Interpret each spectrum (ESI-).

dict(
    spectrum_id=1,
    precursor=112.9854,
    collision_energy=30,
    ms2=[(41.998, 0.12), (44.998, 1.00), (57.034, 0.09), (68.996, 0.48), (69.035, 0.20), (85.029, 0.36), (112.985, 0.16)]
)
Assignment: Likely formula C2HF3O2 ([M-H]-, ion C2F3O2-). The spectrum may be mixed. Observed at 1.5 min.

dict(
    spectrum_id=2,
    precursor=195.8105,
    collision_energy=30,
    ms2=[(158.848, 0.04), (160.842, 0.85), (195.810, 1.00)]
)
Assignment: Likely inorganic or metal-containing ion. Observed at 1.6 min.

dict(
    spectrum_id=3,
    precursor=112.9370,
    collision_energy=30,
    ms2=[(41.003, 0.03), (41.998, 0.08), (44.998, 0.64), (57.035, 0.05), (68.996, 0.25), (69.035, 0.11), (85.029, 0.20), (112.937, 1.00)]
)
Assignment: No formula scored well. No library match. The spectrum may be mixed. Observed at 1.6 min.

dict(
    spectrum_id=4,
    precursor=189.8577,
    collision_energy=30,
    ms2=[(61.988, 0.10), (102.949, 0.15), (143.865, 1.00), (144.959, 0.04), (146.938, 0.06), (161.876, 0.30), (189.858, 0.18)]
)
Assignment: Likely inorganic or metal-containing ion. A better scan would help confirm this. Observed at 1.6 min.

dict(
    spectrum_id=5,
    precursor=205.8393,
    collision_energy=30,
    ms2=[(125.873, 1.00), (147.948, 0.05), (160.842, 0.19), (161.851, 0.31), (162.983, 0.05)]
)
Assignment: Likely inorganic or metal-containing ion. Observed at 1.6 min.

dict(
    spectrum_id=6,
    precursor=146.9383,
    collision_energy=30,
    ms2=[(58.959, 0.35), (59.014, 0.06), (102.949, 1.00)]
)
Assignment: Reads as iron adduct ion (FeC2H3O4-). Observed at 1.6 min.

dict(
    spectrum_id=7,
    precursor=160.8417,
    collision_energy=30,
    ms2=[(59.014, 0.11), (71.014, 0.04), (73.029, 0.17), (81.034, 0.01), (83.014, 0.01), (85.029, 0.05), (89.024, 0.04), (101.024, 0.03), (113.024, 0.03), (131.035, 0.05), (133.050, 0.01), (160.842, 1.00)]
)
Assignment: No formula scored well. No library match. Observed at 1.6 min.

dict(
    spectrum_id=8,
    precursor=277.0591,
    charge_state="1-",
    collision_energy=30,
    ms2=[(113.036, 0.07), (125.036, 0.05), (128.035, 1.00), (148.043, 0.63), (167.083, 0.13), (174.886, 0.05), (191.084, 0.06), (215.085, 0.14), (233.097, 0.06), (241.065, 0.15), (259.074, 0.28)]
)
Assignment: [M+Cl]- of C10H14N2O5, probably Thymidine, Cc1cn(C2CC(O)C(CO)O2)c(=O)[nH]c1=O. Some main peaks are unassigned, so the spectrum may be mixed. Observed at 1.6 min.

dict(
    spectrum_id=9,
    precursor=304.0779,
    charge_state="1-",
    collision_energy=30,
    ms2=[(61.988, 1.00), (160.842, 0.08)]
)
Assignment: Ranked ion formulas (unconfirmed): C10H14N3O8- (score 0.66, explains 41%). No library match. Observed at 1.6 min.

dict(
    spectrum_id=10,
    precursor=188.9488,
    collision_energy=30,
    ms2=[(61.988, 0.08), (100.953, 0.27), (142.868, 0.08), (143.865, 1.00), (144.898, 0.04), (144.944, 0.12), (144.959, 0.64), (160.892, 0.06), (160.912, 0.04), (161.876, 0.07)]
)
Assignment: Likely inorganic or metal-containing ion. The spectrum may be mixed. Observed at 1.6 min.

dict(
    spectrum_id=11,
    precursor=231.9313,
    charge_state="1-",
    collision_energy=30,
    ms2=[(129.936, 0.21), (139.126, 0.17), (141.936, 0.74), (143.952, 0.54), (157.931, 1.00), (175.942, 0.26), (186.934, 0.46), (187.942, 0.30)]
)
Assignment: Likely inorganic or metal-containing ion. Observed at 1.6 min.

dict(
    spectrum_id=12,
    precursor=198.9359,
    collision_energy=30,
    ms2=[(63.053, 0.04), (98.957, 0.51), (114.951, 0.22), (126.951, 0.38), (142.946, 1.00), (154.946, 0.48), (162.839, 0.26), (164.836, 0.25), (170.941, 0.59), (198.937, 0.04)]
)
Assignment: Likely inorganic or metal-containing ion. Observed at 1.6 min.

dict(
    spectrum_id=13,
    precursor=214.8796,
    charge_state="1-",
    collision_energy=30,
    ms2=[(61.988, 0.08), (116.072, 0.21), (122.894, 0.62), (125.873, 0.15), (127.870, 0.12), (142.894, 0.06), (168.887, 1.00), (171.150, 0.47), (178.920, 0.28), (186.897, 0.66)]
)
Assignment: Likely inorganic or metal-containing ion. The spectrum may be mixed. Observed at 1.6 min.

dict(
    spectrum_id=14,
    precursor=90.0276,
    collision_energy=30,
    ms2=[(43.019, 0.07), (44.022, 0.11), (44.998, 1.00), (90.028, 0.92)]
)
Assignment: Ion formula C3H5O3-; adduct and structure open. What was isolated is the M+1 isotope of that ion. Observed at 1.6 min.

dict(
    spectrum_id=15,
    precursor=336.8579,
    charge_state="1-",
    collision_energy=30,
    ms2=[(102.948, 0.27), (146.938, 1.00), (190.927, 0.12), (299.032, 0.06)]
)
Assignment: Likely inorganic or metal-containing ion. Observed at 1.6 min.

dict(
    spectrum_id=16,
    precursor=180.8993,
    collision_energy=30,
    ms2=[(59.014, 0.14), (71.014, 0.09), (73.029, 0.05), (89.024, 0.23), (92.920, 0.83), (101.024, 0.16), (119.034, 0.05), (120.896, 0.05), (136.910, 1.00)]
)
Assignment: Likely inorganic or metal-containing ion. Observed at 1.6 min.

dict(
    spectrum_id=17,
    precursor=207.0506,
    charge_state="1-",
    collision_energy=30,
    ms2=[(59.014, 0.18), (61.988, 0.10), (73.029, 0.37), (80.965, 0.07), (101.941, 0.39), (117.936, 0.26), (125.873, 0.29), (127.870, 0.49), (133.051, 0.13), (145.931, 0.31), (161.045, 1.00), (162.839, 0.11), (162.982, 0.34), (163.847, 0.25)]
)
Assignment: Ion formula C7H11O7-; adduct and structure open. Some main peaks are unassigned, so the spectrum may be mixed. Observed at 1.6 min.

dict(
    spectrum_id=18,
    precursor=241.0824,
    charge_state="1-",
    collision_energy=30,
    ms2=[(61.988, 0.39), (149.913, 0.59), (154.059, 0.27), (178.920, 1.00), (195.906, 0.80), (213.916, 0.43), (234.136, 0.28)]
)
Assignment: Ion formula C10H13N2O5-; adduct and structure open. A better scan would help confirm this. Some main peaks are unassigned, so the spectrum may be mixed. Observed at 1.6 min.

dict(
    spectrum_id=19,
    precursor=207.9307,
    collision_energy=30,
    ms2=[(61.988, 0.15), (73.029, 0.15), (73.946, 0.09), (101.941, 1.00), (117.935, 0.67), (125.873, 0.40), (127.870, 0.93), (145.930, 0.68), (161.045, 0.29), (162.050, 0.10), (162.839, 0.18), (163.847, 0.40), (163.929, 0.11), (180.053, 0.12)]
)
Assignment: Likely inorganic or metal-containing ion. The spectrum may be mixed. Observed at 1.6 min.

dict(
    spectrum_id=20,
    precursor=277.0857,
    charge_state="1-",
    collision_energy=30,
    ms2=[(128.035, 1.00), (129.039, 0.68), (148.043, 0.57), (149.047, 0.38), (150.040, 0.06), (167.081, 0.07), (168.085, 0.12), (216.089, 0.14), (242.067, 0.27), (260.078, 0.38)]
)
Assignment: [M-H]- of C10H18N2O5S; best candidate, uncertain: gamma-Glutamylmethionine, CSCCC(NC(=O)CCC(N)C(=O)O)C(=O)O. Observed at 1.6 min.

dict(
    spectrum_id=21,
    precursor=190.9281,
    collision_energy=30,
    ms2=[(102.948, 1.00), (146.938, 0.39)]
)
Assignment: Likely inorganic or metal-containing ion. Observed at 1.6 min.

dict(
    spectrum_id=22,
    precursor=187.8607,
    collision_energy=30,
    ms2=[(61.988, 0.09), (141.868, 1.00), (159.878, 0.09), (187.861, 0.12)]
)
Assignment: Likely inorganic or metal-containing ion. Observed at 1.6 min.

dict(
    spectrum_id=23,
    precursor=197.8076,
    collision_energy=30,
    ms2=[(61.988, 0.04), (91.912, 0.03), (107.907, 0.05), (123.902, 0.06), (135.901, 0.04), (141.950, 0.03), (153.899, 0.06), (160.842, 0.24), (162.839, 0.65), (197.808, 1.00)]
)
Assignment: Likely inorganic or metal-containing ion. A better scan would help confirm this. Observed at 1.6 min.

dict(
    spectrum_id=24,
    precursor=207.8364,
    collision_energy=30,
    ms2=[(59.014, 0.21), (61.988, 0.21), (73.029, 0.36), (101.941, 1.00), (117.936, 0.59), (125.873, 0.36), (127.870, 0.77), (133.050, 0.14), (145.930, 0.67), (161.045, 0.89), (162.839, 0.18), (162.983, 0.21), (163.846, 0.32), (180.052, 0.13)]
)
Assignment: Likely inorganic or metal-containing ion. The spectrum may be mixed. Observed at 1.6 min.

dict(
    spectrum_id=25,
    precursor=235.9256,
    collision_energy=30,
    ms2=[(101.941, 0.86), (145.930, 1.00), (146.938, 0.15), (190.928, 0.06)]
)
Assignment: Likely inorganic or metal-containing ion. Observed at 1.6 min.

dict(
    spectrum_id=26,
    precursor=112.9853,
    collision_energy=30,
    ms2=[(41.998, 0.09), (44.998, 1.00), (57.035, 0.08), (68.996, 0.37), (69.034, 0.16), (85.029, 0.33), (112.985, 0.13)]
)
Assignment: Likely formula C2HF3O2 ([M-H]-, ion C2F3O2-). Observed at 1.6 min.

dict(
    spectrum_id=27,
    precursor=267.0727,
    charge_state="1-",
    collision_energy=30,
    ms2=[(151.026, 0.31, "C5H3N4O2-"), (177.042, 0.06, "C7H5N4O2-"), (197.772, 0.02), (267.073, 1.00, "C10H11N4O5- (precursor)")]
)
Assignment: Likely formula C10H12N4O5 ([M-H]-, ion C10H11N4O5-). Observed at 1.6 min.
Structure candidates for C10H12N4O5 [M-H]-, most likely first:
Oxetanocin X, OCC1OC(n2cnc3c(O)nc(O)nc32)C1CO 26%
O=c1[nH]c(=O)c2ncn(C3CC(O)C(CO)O3)c2[nH]1 11%
formycin b, O=c1nc[nH]c2c(C3OC(CO)C(O)C3O)[nH]nc12 6%
not listed 57%

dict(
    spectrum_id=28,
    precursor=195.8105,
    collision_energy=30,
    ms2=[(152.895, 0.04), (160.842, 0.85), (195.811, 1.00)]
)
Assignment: Likely inorganic or metal-containing ion. A better scan would help confirm this. Observed at 1.6 min.

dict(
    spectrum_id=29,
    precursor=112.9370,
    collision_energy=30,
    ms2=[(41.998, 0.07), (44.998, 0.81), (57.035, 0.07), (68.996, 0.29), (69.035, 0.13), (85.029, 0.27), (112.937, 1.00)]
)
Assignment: No formula scored well. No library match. The spectrum may be mixed. Observed at 1.6 min.

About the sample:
Organism or sample type: Mus musculus
Mass spectrometer: Thermo Orbitrap Exploris 120
Extract: 80% methanol-water
Dose: 24 mg/kg
Strain: C57BL/6J
Time: 8 weeks
Treatment: sodium fluoride (gavage)
Material: ileal contents
Project: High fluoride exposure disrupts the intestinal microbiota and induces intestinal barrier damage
